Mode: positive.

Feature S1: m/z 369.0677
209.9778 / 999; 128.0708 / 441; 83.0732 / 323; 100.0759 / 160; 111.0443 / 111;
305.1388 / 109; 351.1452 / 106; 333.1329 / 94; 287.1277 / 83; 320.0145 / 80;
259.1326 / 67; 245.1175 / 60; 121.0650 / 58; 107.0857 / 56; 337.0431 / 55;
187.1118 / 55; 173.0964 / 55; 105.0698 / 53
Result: Fragments with one fitting formula: 107.0857 C8H11+, 105.0698 C8H9+. Observed at 338 s.

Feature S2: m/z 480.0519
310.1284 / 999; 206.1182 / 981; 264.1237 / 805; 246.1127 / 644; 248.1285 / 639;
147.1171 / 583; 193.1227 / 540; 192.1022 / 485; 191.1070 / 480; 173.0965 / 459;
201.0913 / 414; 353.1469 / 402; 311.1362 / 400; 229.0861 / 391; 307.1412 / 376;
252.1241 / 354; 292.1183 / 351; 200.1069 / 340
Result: Reads as calcium adduct ion (CaC18H20N2O9S+). Estimated probability 0.53. Observed at 342 s.

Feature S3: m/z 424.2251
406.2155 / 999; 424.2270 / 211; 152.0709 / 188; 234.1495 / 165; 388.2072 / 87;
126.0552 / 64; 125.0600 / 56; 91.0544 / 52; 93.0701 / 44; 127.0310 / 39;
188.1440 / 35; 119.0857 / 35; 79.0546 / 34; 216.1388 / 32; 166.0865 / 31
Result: Fragments with one fitting formula: 91.0544 C7H7+. Observed at 342 s.

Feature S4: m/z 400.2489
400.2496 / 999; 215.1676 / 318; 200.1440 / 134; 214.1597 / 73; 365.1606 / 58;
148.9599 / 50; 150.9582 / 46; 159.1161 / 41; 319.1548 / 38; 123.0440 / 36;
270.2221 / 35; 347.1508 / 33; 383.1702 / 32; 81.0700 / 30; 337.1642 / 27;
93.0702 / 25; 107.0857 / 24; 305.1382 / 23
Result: Fragments with one fitting formula: 107.0857 C8H11+, 93.0702 C7H9+, 81.0700 C6H9+. Observed at 342 s.

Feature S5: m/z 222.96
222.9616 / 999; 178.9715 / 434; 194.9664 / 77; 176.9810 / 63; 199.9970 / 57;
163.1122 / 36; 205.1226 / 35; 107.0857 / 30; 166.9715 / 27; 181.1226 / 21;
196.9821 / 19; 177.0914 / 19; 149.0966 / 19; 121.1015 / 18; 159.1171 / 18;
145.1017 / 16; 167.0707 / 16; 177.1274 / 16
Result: Reads as inorganic or metal-containing ion. A better scan would help confirm this. Estimated probability 0.78. Observed at 344 s.

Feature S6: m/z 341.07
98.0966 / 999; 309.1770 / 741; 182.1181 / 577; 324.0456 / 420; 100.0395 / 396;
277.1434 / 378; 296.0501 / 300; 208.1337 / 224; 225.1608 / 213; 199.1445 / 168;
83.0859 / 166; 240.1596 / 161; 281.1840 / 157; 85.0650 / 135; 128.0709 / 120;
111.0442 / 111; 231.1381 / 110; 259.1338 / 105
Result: Fragments with one fitting formula: 100.0395 C4H6NO2+, 98.0966 C6H12N+, 83.0859 C6H11+. Observed at 345 s.

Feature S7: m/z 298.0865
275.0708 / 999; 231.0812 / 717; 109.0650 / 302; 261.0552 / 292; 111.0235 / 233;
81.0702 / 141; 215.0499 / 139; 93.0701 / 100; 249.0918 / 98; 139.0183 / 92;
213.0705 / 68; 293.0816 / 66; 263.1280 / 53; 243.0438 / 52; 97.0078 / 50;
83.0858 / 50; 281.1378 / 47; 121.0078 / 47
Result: Fragments with one fitting formula: 93.0701 C7H9+, 83.0858 C6H11+, 81.0702 C6H9+. Observed at 346 s.

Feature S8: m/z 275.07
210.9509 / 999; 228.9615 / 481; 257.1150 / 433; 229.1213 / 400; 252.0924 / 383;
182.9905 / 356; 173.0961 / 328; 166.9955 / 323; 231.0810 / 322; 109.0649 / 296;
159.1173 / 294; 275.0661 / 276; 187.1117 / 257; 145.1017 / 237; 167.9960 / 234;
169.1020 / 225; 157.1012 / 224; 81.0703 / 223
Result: Fragments with one fitting formula: 81.0703 C6H9+. Observed at 347 s.

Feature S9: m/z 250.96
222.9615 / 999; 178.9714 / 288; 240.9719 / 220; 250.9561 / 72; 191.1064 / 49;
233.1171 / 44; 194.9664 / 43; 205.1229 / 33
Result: Reads as inorganic or metal-containing ion. Estimated probability 0.80. Observed at 347 s.

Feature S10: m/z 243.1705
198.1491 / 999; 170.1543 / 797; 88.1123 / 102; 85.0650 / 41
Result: Fragments with one fitting formula: 88.1123 C5H14N+. Observed at 348 s.

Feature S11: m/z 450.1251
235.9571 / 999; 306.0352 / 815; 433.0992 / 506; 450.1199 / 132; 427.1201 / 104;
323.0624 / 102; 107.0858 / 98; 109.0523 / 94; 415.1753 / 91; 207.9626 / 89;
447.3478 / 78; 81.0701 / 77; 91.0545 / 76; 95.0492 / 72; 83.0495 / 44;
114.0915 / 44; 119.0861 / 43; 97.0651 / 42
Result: Fragments with one fitting formula: 107.0858 C8H11+, 91.0545 C7H7+, 81.0701 C6H9+. Observed at 351 s.

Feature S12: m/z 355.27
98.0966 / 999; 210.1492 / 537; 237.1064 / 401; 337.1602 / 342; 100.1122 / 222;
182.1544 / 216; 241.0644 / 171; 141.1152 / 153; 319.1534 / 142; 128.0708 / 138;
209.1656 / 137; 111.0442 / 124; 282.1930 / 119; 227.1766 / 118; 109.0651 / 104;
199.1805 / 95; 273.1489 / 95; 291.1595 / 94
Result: Fragments with one fitting formula: 109.0651 C7H9O+, 100.1122 C6H14N+, 98.0966 C6H12N+. Observed at 353 s.

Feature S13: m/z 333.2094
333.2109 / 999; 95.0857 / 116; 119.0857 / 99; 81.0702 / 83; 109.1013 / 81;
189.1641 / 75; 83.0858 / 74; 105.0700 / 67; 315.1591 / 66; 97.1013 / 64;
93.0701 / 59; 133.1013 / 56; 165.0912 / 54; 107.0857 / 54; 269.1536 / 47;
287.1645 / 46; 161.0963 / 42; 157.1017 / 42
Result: Fragments with one fitting formula: 157.1017 C12H13+, 133.1013 C10H13+, 119.0857 C9H11+, 109.1013 C8H13+, 107.0857 C8H11+, 105.0700 C8H9+, 97.1013 C7H13+, 95.0857 C7H11+, 93.0701 C7H9+, 83.0858 C6H11+, 81.0702 C6H9+. Observed at 353 s.

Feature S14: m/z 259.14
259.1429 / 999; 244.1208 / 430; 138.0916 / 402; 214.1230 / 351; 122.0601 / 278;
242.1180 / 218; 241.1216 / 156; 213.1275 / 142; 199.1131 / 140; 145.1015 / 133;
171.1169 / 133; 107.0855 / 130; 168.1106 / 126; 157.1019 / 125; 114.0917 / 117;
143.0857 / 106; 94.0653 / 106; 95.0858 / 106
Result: Fragments with one fitting formula: 107.0855 C8H11+, 95.0858 C7H11+, 94.0653 C6H8N+. Observed at 353 s.

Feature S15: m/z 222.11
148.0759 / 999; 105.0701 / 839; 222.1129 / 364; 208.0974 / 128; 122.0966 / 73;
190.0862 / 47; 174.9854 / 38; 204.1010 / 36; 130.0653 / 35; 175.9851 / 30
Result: Fragments with one fitting formula: 122.0966 C8H12N+. Observed at 354 s.

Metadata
Organism listed for the study: Pseudonitzschia
Mass spectrometer: Q-Exactive
Study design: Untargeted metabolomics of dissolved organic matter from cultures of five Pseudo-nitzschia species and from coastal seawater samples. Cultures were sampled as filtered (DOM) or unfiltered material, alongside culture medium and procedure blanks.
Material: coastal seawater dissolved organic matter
Extract: unfiltered
Setting: coastal seawater site
Data set: Pseudonitzschia Metabolomes
Accession: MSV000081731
